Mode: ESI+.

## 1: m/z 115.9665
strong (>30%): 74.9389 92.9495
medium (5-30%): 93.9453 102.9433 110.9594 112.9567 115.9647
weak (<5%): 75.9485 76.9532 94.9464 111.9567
Reads as inorganic or metal-containing ion. Estimated probability 0.80. Elutes at 371 s.

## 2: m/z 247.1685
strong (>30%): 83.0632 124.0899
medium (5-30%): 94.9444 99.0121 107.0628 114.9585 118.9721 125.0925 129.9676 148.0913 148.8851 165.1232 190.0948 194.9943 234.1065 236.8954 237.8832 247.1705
The ion is C12H19N6+. This scan alone may not settle the call. Much of the strong signal is not assigned to this ion. Elutes at 371 s.

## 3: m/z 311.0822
strong (>30%): 92.0511 [C6H6N+] 156.0762 [C6H10N3O2+] 311.0813 [C12H15N4O4S+ precursor]
medium (5-30%): 84.0462 91.0581 [C4H11S+] 95.0626 98.0998 108.0489 [C3H10NOS+] 109.0531 109.1034 113.0699 [C5H9N2O+] 129.9956 [C4H4NO2S+] 137.1322 141.0588 153.1529 154.0690 [C8H12NS+] 253.1759 309.1364
Likely Sulfadimethoxine, COc1cc(NS(=O)(=O)c2ccc(N)cc2)nc(OC)n1 or a close isomer (C12H14N4O4S, [M+H]+). Class: Benzene and substituted derivatives. Estimated probability 0.90. Elutes at 337 s.
Possible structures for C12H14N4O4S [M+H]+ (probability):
  34% Sulfadimethoxine, COc1cc(NS(=O)(=O)c2ccc(N)cc2)nc(OC)n1
  6% Sulfadoxine, COc1ncnc(NS(=O)(=O)c2ccc(N)cc2)c1OC
  5% sulphamoprine, COc1cc(OC)nc(NS(=O)(=O)c2ccc(N)cc2)n1
  55% other

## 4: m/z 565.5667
strong (>30%): 282.2808 [C18H36NO+] 310.3134 [C20H40NO+]
medium (5-30%): 281.2970 [C18H37N2+] 283.2849 309.3262 [C20H41N2+] 311.3167 327.3380 [C20H43N2O+] 565.5682 [C36H73N2O2+ precursor]
weak (<5%): 264.2726 284.2884 299.3054 312.3230 328.3418
Likely N-[2-(hexadecanoylamino)ethyl]octadecanamide, CCCCCCCCCCCCCCCCCC(=O)NCCNC(=O)CCCCCCCCCCCCCCC or a close isomer (C36H72N2O2, [M+H]+). Estimated probability 0.72. Elutes at 341 s.
Possible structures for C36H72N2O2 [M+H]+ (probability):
  72% N-[2-(hexadecanoylamino)ethyl]octadecanamide, CCCCCCCCCCCCCCCCCC(=O)NCCNC(=O)CCCCCCCCCCCCCCC
  28% other

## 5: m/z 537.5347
strong (>30%): 282.2818 [C18H36NO+]
medium (5-30%): 281.2967 [C18H37N2+] 283.2849 299.3123 537.5366 [C34H69N2O2+ precursor]
weak (<5%): 284.2864
Likely N-[2-(hexadecanoylamino)ethyl]hexadecanamide, CCCCCCCCCCCCCCCC(=O)NCCNC(=O)CCCCCCCCCCCCCCC or a close isomer (C34H68N2O2, [M+H]+). Estimated probability 0.71. Elutes at 321 s.
Possible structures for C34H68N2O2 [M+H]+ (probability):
  71% N-[2-(hexadecanoylamino)ethyl]hexadecanamide, CCCCCCCCCCCCCCCC(=O)NCCNC(=O)CCCCCCCCCCCCCCC
  29% other

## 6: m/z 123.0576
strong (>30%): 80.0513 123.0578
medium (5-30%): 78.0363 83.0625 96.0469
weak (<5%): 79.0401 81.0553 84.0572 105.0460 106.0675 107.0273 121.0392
Neutral losses: HCN to 96.0469, HNCO to 80.0513, CH3NO to 78.0363. No confident formula. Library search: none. Elutes at 316 s.

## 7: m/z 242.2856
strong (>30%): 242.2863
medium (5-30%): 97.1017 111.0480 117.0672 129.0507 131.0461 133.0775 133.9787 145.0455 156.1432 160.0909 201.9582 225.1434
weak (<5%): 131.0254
Ion formula probably C16H36N+. This scan alone may not settle the call. Elutes at 334 s.

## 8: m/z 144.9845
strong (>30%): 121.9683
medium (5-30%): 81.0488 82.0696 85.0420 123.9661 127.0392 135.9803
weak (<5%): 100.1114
Ion formula probably C5H2N2NaS+. This scan alone may not settle the call. Much of the strong signal is not assigned to this ion. Elutes at 344 s.

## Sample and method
Sample origin: Mus musculus
Acquired on: maXis
Health: uninfected control
Material: heart tissue
Project: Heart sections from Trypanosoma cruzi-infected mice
